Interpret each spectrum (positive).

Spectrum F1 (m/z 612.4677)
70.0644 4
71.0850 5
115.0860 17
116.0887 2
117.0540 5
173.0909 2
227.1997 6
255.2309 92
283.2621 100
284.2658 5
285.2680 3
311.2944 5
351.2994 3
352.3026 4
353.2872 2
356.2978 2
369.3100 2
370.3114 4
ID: Ion formula probably C31H66NO10+. A better scan would help confirm this. RT = 10.8 min.
Assigned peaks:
71.0850 C5H11+
117.0540 C5H9O3+
227.1997 C14H27O2+
255.2309 C16H31O2+
283.2621 C18H35O2+

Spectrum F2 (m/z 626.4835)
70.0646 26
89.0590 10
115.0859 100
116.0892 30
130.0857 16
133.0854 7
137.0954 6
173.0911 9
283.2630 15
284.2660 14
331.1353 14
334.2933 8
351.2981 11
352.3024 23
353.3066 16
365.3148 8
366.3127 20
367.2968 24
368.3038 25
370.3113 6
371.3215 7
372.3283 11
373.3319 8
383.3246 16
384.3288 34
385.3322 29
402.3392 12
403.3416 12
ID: Ion formula C32H68NO10+; adduct and structure open. A better scan would help confirm this. Much of the strong signal is not assigned to this ion. RT = 10.8 min

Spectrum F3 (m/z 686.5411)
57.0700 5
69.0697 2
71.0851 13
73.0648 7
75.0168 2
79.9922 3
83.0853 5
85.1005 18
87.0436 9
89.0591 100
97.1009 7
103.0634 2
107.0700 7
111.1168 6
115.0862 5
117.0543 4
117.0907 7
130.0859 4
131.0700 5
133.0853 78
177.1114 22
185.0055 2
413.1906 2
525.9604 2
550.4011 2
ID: [M+NH4]+ of C35H72O11; a weak lead is CCCCCCCCCCCCCCCOCCOCCOCCOCCOCCOCCOCCOCCOCCOCCO or something close to it. Class: Organooxygen compounds. RT = 10.9 min.
Structure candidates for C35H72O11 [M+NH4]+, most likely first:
CCCCCCCCCCCCCCCOCCOCCOCCOCCOCCOCCOCCOCCOCCOCCO (0.40)
none of these (0.60)
Assigned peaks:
57.0700 C4H9+
71.0851 C5H11+
73.0648 C4H9O+
83.0853 C6H11+
85.1005 C6H13+
87.0436 C4H7O2+
89.0591 C4H9O2+
97.1009 C7H13+
107.0700 C4H11O3+
111.1168 C8H15+
117.0907 C6H13O2+
131.0700 C6H11O3+
133.0853 C6H13O3+
177.1114 C8H17O4+

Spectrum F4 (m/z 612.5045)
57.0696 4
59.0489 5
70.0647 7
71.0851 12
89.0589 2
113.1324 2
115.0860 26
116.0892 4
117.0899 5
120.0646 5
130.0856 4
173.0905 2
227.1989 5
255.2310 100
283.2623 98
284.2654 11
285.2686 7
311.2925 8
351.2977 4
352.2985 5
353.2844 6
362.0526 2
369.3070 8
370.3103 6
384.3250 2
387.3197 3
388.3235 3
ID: C32H70NO9+; most likely C32H66O9 as [M+NH4]+. No structure assigned. A better scan would help confirm this. RT = 10.9 min.
Structure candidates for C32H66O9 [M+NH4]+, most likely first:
CCCCCCCCCCCCCCCCOCCOCCOCCOCCOCCOCCOCCOCCO (0.33)
CCCCCCCCOCCOCCOCCOCCOCCOCCOCCOCCOCCCCCCCC (0.04)
CCCCCCCCCCOCCOCCOCCOCCOCCOCCOCCOCCOCCCCCC (0.03)
none of these (0.60)
Assigned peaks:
57.0696 C4H9+
59.0489 C3H7O+
71.0851 C5H11+
227.1989 C14H27O2+
255.2310 C16H31O2+
283.2623 C18H35O2+
311.2925 C20H39O2+

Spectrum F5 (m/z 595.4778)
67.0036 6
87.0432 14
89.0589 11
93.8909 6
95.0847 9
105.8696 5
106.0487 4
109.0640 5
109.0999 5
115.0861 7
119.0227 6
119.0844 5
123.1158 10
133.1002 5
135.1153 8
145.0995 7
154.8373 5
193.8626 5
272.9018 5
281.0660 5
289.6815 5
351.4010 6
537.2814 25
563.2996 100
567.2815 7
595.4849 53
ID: Ion formula probably C32H67O9+. A better scan would help confirm this. RT = 11.0 min

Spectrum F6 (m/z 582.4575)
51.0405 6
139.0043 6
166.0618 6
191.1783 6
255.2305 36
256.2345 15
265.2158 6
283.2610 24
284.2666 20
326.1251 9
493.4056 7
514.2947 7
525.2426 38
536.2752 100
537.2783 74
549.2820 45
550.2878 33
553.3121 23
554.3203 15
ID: Ion formula C30H64NO9+; adduct and structure open. A better scan would help confirm this. RT = 11.0 min

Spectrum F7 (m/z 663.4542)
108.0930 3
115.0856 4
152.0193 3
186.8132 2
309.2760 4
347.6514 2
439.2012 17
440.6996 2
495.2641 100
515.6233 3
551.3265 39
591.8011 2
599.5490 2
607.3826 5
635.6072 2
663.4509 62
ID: [M+H]+ of C42H63O4P, probably Tris(2,4-di-tert-butylphenyl)phosphate, CC(C)(C)c1ccc(OP(=O)(Oc2ccc(C(C)(C)C)cc2C(C)(C)C)Oc2ccc(C(C)(C)C)cc2C(C)(C)C)c(C(C)(C)C)c1. RT = 11.1 min.
Structure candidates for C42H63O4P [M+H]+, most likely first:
Tris(2,4-di-tert-butylphenyl)phosphate, CC(C)(C)c1ccc(OP(=O)(Oc2ccc(C(C)(C)C)cc2C(C)(C)C)Oc2ccc(C(C)(C)C)cc2C(C)(C)C)c(C(C)(C)C)c1 (0.78)
tris(3,5-ditert-butylphenyl) phosphate, CC(C)(C)c1cc(OP(=O)(Oc2cc(C(C)(C)C)cc(C(C)(C)C)c2)Oc2cc(C(C)(C)C)cc(C(C)(C)C)c2)cc(C(C)(C)C)c1 (0.04)
none of these (0.18)
Assigned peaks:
439.2012 C26H32O4P+
495.2641 C30H40O4P+
551.3265 C34H48O4P+
663.4509 precursor

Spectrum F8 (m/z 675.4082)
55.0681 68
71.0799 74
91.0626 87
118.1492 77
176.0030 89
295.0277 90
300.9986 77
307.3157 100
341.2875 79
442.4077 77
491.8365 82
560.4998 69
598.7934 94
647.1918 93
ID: Ion formula probably C36H60NaO10+. A better scan would help confirm this. RT = 11.1 min

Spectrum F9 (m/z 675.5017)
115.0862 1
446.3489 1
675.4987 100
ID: Ion formula C35H72NaO10+; adduct and structure open. Another ion of the same compound would help confirm this. RT = 11.1 min

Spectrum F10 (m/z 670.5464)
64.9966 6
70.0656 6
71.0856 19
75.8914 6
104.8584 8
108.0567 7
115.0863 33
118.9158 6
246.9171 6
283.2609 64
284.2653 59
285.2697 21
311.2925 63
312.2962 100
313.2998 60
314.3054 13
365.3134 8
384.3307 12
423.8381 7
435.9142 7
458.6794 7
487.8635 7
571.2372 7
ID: Ion formula C35H76NO10+; adduct and structure open. A better scan would help confirm this. RT = 11.1 min

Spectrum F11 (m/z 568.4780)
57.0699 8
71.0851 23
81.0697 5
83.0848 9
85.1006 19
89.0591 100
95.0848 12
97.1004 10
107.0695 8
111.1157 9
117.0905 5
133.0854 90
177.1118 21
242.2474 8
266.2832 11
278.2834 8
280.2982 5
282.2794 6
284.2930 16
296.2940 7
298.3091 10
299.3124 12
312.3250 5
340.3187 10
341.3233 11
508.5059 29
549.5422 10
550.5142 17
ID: Ion formula probably C30H66NO8+. RT = 11.1 min.
Structure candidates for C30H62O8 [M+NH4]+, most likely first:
CCCCCCCCCCCCCCCCOCCOCCOCCOCCOCCOCCOCCO (0.13)
none of these (0.87)
Assigned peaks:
57.0699 C4H9+
71.0851 C5H11+
81.0697 C6H9+
83.0848 C6H11+
85.1006 C6H13+
95.0848 C7H11+
97.1004 C7H13+
107.0695 C4H11O3+
111.1157 C8H15+
117.0905 C6H13O2+
242.2474 C15H32NO+
266.2832 C18H36N+
278.2834 C19H36N+
280.2982 C19H38N+
284.2930 C18H38NO+
296.2940 C19H38NO+
298.3091 C19H40NO+
312.3250 C20H42NO+

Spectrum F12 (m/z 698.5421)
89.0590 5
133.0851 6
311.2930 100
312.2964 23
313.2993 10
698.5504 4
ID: Likely CCCCCCCCCCCCCCCCCC(=O)OCCOCCOCCOCCOCCOCCOCCOCCOCCO or a close isomer (C36H72O11, [M+NH4]+). Class: Fatty Acyls. RT = 11.2 min.
Structure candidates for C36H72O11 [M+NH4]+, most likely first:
CCCCCCCCCCCCCCCCCC(=O)OCCOCCOCCOCCOCCOCCOCCOCCOCCO (0.74)
none of these (0.26)
Assigned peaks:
89.0590 C4H9O2+
133.0851 C6H13O3+
311.2930 C20H39O2+

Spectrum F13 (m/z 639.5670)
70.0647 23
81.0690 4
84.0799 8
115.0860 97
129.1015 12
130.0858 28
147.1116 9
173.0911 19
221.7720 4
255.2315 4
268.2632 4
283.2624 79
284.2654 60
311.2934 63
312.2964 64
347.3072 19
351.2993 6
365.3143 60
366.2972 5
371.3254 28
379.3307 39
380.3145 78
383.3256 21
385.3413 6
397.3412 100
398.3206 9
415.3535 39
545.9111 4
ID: [M+H]+ of C38H74N2O5; a weak lead is CCCCCCCCCCCCCCCC(=O)OC(CCCCCCCCCCCCCC)CC(=O)NC(CCCN)C(=O)O or something close to it. Class: Carboxylic acids and derivatives. RT = 11.4 min.
Assigned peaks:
70.0647 C4H8N+
84.0799 C5H10N+
115.0860 C5H11N2O+
129.1015 C6H13N2O+
130.0858 C6H12NO2+
147.1116 C6H15N2O2+
173.0911 C7H13N2O3+
283.2624 C18H35O2+
311.2934 C20H39O2+
351.2993 C21H39N2O2+
365.3143 C22H41N2O2+
366.2972 C22H40NO3+
371.3254 C21H43N2O3+
379.3307 C23H43N2O2+
380.3145 C23H42NO3+
383.3256 C22H43N2O3+
385.3413 C22H45N2O3+
397.3412 C23H45N2O3+

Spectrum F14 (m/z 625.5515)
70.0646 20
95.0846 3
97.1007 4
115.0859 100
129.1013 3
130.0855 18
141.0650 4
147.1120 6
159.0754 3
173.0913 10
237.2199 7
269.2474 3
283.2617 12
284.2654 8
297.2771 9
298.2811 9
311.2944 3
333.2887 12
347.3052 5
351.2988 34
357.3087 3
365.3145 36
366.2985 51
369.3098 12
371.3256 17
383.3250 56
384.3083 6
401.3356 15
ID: C37H73N2O5+; most likely C37H72N2O5 as [M+H]+. No structure assigned. Class: Carboxylic acids and derivatives. RT = 11.9 min.
Structure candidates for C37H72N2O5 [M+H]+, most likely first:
Ornithine-containing lipid, CC(C)CCCCCCCCCCCC(=O)OC(CCCCCCCCCCCC(C)C)CC(=O)NC(CCCN)C(=O)O (0.07)
CCCCCCCCCCCCCCCC(=O)OC(CCCCCCCC)CCCCCCC(=O)NC(CCCN)C(=O)O (0.04)
none of these (0.89)
Assigned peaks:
70.0646 C4H8N+
115.0859 C5H11N2O+
130.0855 C6H12NO2+
141.0650 C6H9N2O2+
147.1120 C6H15N2O2+
173.0913 C7H13N2O3+
237.2199 C16H29O+
283.2617 C18H35O2+
297.2771 C19H37O2+
333.2887 C21H37N2O+
351.2988 C21H39N2O2+
365.3145 C22H41N2O2+
366.2985 C22H40NO3+
369.3098 C21H41N2O3+
371.3256 C21H43N2O3+
383.3250 C22H43N2O3+
384.3083 C22H42NO4+
401.3356 C22H45N2O4+

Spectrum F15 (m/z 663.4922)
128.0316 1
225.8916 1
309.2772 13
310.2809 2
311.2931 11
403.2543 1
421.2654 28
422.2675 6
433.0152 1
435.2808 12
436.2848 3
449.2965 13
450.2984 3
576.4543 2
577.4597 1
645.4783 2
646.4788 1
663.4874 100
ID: [M+Na]+ of C36H68N2O7; a weak lead is Topostin D (D640), CCCCCCCCCCCCCC(CC(=O)NCC(=O)NC(CO)C(=O)O)OC(=O)CCCCCCCCCCCC(C)C or something close to it. RT = 12.4 min.
Structure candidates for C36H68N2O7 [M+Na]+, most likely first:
CC(C)CCCCCCCCCCCC(=O)OC(CCCCCCCCCCC(C)C)CC(=O)NCC(=O)NC(CO)C(=O)O (0.30)
Topostin D (D640), CCCCCCCCCCCCCC(CC(=O)NCC(=O)NC(CO)C(=O)O)OC(=O)CCCCCCCCCCCC(C)C (0.07)
NAGlySer 15:0/16:0, CCCCCCCCCCCCCCC(=O)OC(CCCCCCCC)CCCCCCC(=O)NCC(=O)NC(CO)C(=O)O (0.05)
CC(C)CCCCCCCCCCCC(CC(=O)NCC(=O)NC(CO)C(=O)O)OC(=O)CCCCCCCCCCC(C)C (in silico) (0.04)
none of these (0.54)
Assigned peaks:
309.2772 C20H37O2+
311.2931 C20H39O2+
421.2654 C21H38N2NaO5+
435.2808 C22H40N2NaO5+
449.2965 C23H42N2NaO5+
645.4783 C36H66N2NaO6+ (H2O lost)
663.4874 precursor

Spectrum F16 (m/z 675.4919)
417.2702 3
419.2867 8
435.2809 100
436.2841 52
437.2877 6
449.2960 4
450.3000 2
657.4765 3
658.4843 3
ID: C37H68N2NaO7+; most likely C37H68N2O7 as [M+Na]+. No structure assigned. Class: Carboxylic acids and derivatives. RT = 12.4 min.
Structure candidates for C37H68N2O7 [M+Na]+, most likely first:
CC(C)CCCCCCCC=CCCC(=O)OC(CCCCCCCCCCCC(C)C)CC(=O)NCC(=O)NC(CO)C(=O)O (0.42)
CCCCCC=CCCCCCCCC(=O)OC(CCCCCCCC)CCCCCCCC(=O)NCC(=O)NC(CO)C(=O)O (0.06)
COC(=O)C(CO)NC(=O)CNC(=O)CC(CCCCCCCCCCC(C)C)OC(=O)CCC=CCCCCCCCC(C)C (in silico) (0.05)
none of these (0.47)
Assigned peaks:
419.2867 C22H40N2NaO4+
435.2809 C22H40N2NaO5+
449.2960 C23H42N2NaO5+

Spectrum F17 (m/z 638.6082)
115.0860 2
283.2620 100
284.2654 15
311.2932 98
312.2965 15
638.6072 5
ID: Ion formula probably C40H80NO4+. RT = 12.4 min.
Assigned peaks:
283.2620 C18H35O2+
311.2932 C20H39O2+
638.6072 precursor

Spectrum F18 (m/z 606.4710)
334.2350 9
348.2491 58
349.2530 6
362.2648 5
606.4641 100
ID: Ion formula probably C34H65NNaO6+. RT = 12.5 min.
Assigned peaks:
348.2491 C19H35NNaO3+
362.2648 C20H37NNaO3+
606.4641 precursor

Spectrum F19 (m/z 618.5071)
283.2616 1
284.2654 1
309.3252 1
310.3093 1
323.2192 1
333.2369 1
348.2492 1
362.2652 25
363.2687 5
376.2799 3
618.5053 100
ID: C36H69NNaO5+; most likely C36H69NO5 as [M+Na]+. No structure assigned. RT = 12.7 min.
Structure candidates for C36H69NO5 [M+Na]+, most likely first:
2-(3-hexadecanoyloxyoctadecanoylamino)acetic acid, CCCCCCCCCCCCCCCC(=O)OC(CCCCCCCCCCCCCCC)CC(=O)NCC(=O)O (0.19)
none of these (0.81)
Assigned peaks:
348.2492 C19H35NNaO3+
362.2652 C20H37NNaO3+
376.2799 C21H39NNaO3+
618.5053 precursor

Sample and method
Source given for the study: environmental samples
Acquired on: LTQ Orbitrap Elite
Sample metadata: latitude and longitude as deposited: 32.55 N, 117.08 W; site: Tijuana River; method: LC-MS/MS positive mode, LTQ Orbitrap Elite; material: seawater or river water; setting: river water (Tijuana River); extract: PPL solid-phase extraction
Title: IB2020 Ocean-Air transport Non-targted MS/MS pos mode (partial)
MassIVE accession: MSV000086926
